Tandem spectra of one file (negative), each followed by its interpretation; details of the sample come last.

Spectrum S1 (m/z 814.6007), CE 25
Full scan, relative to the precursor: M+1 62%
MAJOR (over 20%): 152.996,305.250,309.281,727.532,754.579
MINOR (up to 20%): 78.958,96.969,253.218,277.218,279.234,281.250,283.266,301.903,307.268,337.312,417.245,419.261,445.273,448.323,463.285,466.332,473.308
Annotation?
Tentatively the lipid PC O-36:3 (C44H84NO7P, [M+HCOO]-). Estimated probability 0.54. Elutes at 643 s.
Peak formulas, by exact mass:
- 754.579 C43H81NO7P- (loss of C2H4O2)
- 727.532 C41H76O8P- (loss of C4H9NO)
- 466.332 C23H49NO6P-
- 463.285 C23H44O7P-
- 445.273 C23H42O6P-
- 417.245 C28H33O3-
- 337.312 C22H41O2-
- 309.281 C20H37O2-
- 305.250 C20H33O2-
- 283.266 C18H35O2-
- 281.250 C18H33O2-
- 279.234 C18H31O2-
- 152.996 C3H6O5P-

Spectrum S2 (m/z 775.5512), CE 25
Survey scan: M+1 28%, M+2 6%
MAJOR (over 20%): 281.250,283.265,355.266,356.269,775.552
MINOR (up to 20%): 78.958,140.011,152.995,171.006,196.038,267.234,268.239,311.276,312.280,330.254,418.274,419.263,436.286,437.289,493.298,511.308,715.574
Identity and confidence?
Likely the lipid PE O-40:7 (C45H78NO7P, [M-H]-). What was isolated is the M+1 isotope of that ion. Estimated probability 0.84. Elutes at 643 s.

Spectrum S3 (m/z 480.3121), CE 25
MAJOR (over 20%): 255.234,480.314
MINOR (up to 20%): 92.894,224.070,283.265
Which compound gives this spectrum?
Ion C23H47NO7P-, likely [M-H]- of C23H48NO7P; structure open. Likely class: Glycerophospholipids. Estimated probability 0.98. Elutes at 636 s.
Peak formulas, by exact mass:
- 480.314 C23H47NO7P- (precursor)
- 283.265 C18H35O2-
- 255.234 C16H31O2-
- 224.070 C7H15NO5P-
Candidates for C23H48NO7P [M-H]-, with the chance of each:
- CCCCCCCCCCCCCCCC(=O)OCC(O)COP(=O)(O)OCCN(C)C, p=30%
- none of these, p=70%

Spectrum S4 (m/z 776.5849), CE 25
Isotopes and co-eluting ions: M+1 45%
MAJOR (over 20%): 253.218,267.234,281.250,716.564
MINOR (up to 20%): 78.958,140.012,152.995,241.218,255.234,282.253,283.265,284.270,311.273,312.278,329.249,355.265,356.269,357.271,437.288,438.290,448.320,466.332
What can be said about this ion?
Tentatively the lipid PC O-33:1 (C41H82NO7P, [M+HCOO]-). Estimated probability 0.64. Elutes at 644 s.
Peak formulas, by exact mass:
- 716.564 C40H79NO7P- (loss of C2H4O2)
- 466.332 C23H49NO6P-
- 355.265 C24H35O2-
- 283.265 C18H35O2-
- 281.250 C18H33O2-
- 267.234 C17H31O2-
- 255.234 C16H31O2-
- 253.218 C16H29O2-
- 241.218 C15H29O2-

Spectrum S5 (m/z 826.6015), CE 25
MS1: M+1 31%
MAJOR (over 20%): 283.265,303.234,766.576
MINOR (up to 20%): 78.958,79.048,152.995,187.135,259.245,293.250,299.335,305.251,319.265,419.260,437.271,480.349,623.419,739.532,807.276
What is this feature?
Ion formula probably C46H85NO9P-. Elutes at 645 s.
Peak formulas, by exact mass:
- 739.532 C42H76O8P- (loss of C4H9NO)
- 480.349 C24H51NO6P-
- 437.271 C28H37O4-
- 419.260 C28H35O3-
- 319.265 C21H35O2-
- 305.251 C20H33O2-
- 303.234 C20H31O2-
- 293.250 C19H33O2-
- 283.265 C18H35O2-
- 152.995 C3H6O5P-

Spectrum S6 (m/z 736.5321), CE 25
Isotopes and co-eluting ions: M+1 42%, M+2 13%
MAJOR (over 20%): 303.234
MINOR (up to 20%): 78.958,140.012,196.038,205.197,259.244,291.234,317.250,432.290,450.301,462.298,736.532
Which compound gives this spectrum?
Ion formula probably C42H75NO7P-. Elutes at 643 s.
Peak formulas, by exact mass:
- 736.532 C42H75NO7P- (precursor)
- 450.301 C22H45NO6P-
- 432.290 C22H43NO5P-
- 303.234 C20H31O2-
- 291.234 C19H31O2-
- 259.244 C19H31-

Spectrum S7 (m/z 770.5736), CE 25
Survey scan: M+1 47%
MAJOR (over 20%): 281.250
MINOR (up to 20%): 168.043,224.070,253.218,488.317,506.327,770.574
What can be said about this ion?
Ion C43H81NO8P-, likely [M-H]- of C43H82NO8P; structure open. Likely class: Glycerophospholipids. Estimated probability 0.97. Elutes at 637 s.
Peak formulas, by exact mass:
- 770.574 C43H81NO8P- (precursor)
- 281.250 C18H33O2-
Candidates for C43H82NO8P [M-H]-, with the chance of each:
- PE-NMe2(18:1(11Z)/18:1(9Z)), CCCCCCC=CCCCCCCCCCC(=O)OCC(COP(=O)(O)OCCN(C)C)OC(=O)CCCCCCCC=CCCCCCCCC, p=11%
- none of these, p=89%

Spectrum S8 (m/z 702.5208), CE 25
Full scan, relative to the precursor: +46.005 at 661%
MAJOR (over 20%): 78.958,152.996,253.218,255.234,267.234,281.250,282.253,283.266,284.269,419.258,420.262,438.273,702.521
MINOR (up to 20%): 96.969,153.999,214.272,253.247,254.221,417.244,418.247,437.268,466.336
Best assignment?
Likely the lipid PA 36:1 (C39H75O8P, [M-H]-). What was isolated is the M+1 isotope of that ion. Estimated probability 0.79. Elutes at 636 s.

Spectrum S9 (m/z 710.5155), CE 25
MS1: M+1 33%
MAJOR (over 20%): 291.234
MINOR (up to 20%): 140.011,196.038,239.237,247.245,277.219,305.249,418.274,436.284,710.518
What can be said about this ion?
Ion formula probably C40H73NO7P-. Elutes at 640 s.
Peak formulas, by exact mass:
- 710.518 C40H73NO7P- (precursor)
- 436.284 C21H43NO6P-
- 305.249 C20H33O2-
- 291.234 C19H31O2-

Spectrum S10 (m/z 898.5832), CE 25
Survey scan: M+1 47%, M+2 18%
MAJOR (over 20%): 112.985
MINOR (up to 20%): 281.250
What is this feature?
Ion formula C46H86NNaO12P-; adduct and structure open. Another ion of the same compound would help confirm this. Elutes at 644 s.

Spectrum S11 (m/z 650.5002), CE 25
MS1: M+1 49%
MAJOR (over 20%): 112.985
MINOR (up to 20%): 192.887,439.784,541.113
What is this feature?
Ion formula probably C36H69NNaO7-. Another ion of the same compound would help confirm this. Elutes at 645 s.

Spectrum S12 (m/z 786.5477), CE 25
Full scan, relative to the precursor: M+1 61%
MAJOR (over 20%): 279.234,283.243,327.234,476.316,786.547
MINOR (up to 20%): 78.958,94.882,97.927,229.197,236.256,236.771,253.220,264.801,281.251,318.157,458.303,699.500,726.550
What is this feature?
Ion formula probably C46H77NO7P-. Elutes at 640 s.
Peak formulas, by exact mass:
- 786.547 C46H77NO7P- (precursor)
- 476.316 C24H47NO6P-
- 327.234 C22H31O2-
- 283.243 C21H31-
- 279.234 C18H31O2-
- 229.197 C17H25-

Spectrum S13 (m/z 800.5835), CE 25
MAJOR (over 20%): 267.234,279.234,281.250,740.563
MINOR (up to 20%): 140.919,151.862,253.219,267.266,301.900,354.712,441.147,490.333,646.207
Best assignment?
Ion formula probably C44H83NO9P-. Elutes at 633 s.
Peak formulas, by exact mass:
- 740.563 C42H79NO7P- (loss of C2H4O2)
- 490.333 C25H49NO6P-
- 281.250 C18H33O2-
- 279.234 C18H31O2-
- 267.234 C17H31O2-
- 253.219 C16H29O2-

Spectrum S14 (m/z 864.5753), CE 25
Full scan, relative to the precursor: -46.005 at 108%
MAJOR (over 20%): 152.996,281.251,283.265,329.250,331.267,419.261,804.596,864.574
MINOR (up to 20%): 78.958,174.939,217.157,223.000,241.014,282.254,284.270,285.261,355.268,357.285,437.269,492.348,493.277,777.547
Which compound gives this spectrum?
Ion formula probably C45H84O13P-. What was isolated is the M+1 isotope of that ion. Elutes at 640 s.

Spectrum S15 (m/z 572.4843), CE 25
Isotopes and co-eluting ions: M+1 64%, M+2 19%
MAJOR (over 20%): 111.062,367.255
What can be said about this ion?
Ion formula probably C34H67ClNO3-. Another ion of the same compound would help confirm this. Much of the strong signal is not assigned to this ion. Elutes at 644 s.

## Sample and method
Source: Homo sapiens
Mass spectrometer: ABI Sciex 6600 TripleTOF
Study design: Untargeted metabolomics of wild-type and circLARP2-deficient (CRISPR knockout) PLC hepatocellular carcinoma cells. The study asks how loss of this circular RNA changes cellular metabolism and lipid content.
Material: Cultured cells
Strain: PLC/PRF/5 (PLC) hepatocellular carcinoma cell line
Genotype: wild type
Sample: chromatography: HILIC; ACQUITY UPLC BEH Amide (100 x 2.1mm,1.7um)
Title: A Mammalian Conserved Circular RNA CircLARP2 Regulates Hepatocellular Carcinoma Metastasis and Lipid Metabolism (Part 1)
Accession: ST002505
